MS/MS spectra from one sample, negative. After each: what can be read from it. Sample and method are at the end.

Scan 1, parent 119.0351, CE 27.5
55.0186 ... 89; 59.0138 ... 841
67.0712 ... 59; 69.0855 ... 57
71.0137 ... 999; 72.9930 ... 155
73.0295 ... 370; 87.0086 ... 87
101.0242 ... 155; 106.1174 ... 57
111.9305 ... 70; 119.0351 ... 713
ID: Tentative composition C4H7O4-. This spectrum alone may not be enough to confirm it. Estimated probability 0.77.

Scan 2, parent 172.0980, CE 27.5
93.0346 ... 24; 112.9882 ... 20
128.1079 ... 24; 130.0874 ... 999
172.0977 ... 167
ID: [M-H]- of C8H15NO3; a weak lead is N-acetyl-l-leucine, CC(=O)NC(CC(C)C)C(=O)O or something close to it. Likely class: Carboxylic acids and derivatives. Estimated probability 0.52.
Structure candidates for C8H15NO3 [M-H]-, most likely first: N-acetyl-l-leucine, CC(=O)NC(CC(C)C)C(=O)O: 0.52; N-Acetyl-allo-isoleucine, CCC(C)C(NC(C)=O)C(=O)O: 0.19; not listed: 0.29

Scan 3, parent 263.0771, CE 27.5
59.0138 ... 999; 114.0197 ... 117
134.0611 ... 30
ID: Tentative composition C10H15O8-. Estimated probability 0.68.

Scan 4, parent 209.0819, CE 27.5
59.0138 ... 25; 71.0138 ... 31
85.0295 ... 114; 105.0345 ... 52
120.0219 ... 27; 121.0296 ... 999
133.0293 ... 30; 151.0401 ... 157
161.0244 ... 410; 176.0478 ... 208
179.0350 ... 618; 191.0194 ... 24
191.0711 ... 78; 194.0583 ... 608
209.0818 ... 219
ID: Likely Sinapyl alcohol, COc1cc(C=CCO)cc(OC)c1O (C11H14O4, [M-H]-). Likely class: Phenols. Estimated probability 0.79.
Structure candidates for C11H14O4 [M-H]-, most likely first: Sinapyl alcohol, COc1cc(C=CCO)cc(OC)c1O: 0.79; not listed: 0.21

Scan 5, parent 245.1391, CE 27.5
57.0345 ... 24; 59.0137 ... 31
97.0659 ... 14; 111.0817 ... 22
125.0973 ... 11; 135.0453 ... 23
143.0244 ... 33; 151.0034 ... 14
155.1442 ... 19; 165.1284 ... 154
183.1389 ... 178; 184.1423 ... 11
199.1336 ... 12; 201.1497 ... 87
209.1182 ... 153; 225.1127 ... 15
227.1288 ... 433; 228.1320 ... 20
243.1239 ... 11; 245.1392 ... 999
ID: [M-H]- of C12H22O5; a weak lead is 5-hydroxydodecanedioic acid, O=C(O)CCCCCCC(O)CCCC(=O)O or something close to it. Estimated probability 0.50.
Structure candidates for C12H22O5 [M-H]-, most likely first: 5-hydroxydodecanedioic acid, O=C(O)CCCCCCC(O)CCCC(=O)O: 0.20; 6-hydroxydodecanedioic acid, O=C(O)CCCCCC(O)CCCCC(=O)O: 0.16; 4-hydroxydodecanedioic acid, O=C(O)CCCCCCCC(O)CCC(=O)O (in silico): 0.06; not listed: 0.58

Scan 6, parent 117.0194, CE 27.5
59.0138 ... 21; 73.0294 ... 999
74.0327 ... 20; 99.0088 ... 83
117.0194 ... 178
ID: Fragment formulas: 99.0088 C4H3O3-, 73.0294 C3H5O2-. Likely Succinic acid, O=C(O)CCC(=O)O (C4H6O4, [M-H]-). Estimated probability 0.73.
Structure candidates for C4H6O4 [M-H]-, most likely first: Succinic acid, O=C(O)CCC(=O)O: 0.73; not listed: 0.27

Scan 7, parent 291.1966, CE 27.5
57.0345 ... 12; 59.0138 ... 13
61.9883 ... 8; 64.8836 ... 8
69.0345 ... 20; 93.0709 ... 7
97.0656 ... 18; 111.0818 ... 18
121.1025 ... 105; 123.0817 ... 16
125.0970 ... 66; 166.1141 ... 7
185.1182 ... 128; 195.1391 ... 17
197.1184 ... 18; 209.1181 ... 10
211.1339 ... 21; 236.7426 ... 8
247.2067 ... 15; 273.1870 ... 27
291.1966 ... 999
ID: Probably FA 18:4;O, C18H28O3, as [M-H]-. Estimated probability 0.80.

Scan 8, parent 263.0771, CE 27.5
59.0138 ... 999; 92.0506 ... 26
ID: C10H15O8-; most likely C10H16O8 as [M-H]-. No structure assigned. Estimated probability 0.85.
Structure candidates for C9H14O6 [M+HCOO]-, most likely first: triacetin, CC(=O)OCC(COC(C)=O)OC(C)=O: 0.13; not listed: 0.87

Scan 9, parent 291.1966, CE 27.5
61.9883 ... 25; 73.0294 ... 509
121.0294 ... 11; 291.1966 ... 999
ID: C18H27O3-; most likely C18H28O3 as [M-H]-. No structure assigned. Estimated probability 0.83.

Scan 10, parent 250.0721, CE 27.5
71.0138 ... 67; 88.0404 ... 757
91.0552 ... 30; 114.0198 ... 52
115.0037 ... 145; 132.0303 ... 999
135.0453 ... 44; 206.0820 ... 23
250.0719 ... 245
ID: Likely Phenylacetylaspartic acid, O=C(O)CC(NC(=O)Cc1ccccc1)C(=O)O (C12H13NO5, [M-H]-). Likely class: Carboxylic acids and derivatives. Estimated probability 0.85.
Structure candidates for C12H13NO5 [M-H]-, most likely first: Phenylacetylaspartic acid, O=C(O)CC(NC(=O)Cc1ccccc1)C(=O)O: 0.85; not listed: 0.15

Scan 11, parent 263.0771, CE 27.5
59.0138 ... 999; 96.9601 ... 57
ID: C10H15O8-; most likely C10H16O8 as [M-H]-. No structure assigned. Estimated probability 0.74.

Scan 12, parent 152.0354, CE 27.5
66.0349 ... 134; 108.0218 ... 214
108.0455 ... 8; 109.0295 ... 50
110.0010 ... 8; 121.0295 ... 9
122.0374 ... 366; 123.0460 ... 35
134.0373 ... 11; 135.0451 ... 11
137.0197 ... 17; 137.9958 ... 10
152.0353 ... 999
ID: Main product ions: 109.0295 C6H5O2-, 66.0349 C4H4N-. Ion formula C7H6NO3-; adduct and structure open. Estimated probability 1.00.

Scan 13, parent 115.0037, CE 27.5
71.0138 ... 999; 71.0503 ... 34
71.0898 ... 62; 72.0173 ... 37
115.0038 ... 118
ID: Likely Fumaric acid, O=C(O)C=CC(=O)O (C4H4O4, [M-H]-). Estimated probability 0.81.
Structure candidates for C4H4O4 [M-H]-, most likely first: Fumaric acid, O=C(O)C=CC(=O)O: 0.81; not listed: 0.19

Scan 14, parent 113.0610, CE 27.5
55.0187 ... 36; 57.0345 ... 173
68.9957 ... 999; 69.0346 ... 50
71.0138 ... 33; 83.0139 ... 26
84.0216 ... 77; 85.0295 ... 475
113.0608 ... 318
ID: Fragment formulas: 85.0295 C4H5O2-, 69.0346 C4H5O-, 57.0345 C3H5O-. Ion formula C6H9O2-; adduct and structure open.

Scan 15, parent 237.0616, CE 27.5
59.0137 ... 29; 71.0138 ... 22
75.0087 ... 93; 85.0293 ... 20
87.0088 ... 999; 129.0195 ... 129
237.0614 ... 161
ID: Fragment formulas: 129.0195 C5H5O4-, 87.0088 C3H3O3-, 75.0087 C2H3O3-. Tentatively O=C(O)C(=O)CC(O)C(O)C(O)C(O)CO (C8H14O8, [M-H]-). Estimated probability 0.52.
Structure candidates for C8H14O8 [M-H]-, most likely first: O=C(O)C(=O)CC(O)C(O)C(O)C(O)CO: 0.52; 3-Deoxy-manno-oct-2-ulosonic acid, O=C(O)C1(O)CC(O)C(O)C(C(O)CO)O1: 0.26; not listed: 0.22

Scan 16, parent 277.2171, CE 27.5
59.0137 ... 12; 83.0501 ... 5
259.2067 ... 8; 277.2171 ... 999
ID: Main product ions: 259.2067 C18H27O-, 83.0501 C5H7O-, 59.0137 C2H3O2-. Tentatively the lipid FA 18:3 (C18H30O2, [M-H]-). Estimated probability 0.64.

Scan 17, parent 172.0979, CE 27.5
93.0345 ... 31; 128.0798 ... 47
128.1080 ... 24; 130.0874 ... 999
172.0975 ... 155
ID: [M-H]- of C8H15NO3; a weak lead is N-acetyl-l-leucine, CC(=O)NC(CC(C)C)C(=O)O or something close to it. Likely class: Carboxylic acids and derivatives. Estimated probability 0.52.
Structure candidates for C8H15NO3 [M-H]-, most likely first: N-acetyl-l-leucine, CC(=O)NC(CC(C)C)C(=O)O: 0.52; N-Acetyl-allo-isoleucine, CCC(C)C(NC(C)=O)C(=O)O: 0.19; not listed: 0.29

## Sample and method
Organism listed for the study: Melia azedarach
MS platform: Q Exactive
Dataset: Reference metabolome of Melia azedarach, several tissues, redundant spectra removed
